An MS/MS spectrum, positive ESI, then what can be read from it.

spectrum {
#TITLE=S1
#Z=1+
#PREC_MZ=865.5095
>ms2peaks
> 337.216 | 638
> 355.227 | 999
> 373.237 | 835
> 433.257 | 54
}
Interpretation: C50H73O12+; most likely C25H36O6 as [2M+H]+. No structure assigned. Another ion of the same compound would help confirm this. (p = 0.81). Retention 320 s.
Assigned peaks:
  373.237: C23H33O4+
  355.227: C23H31O3+
  337.216: C23H29O2+

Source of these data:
Organism or sample type: Rohdea japonica
Instrument: Orbitrap Fusion
Material: leaf
Setting: botanical garden, adult live plants
Data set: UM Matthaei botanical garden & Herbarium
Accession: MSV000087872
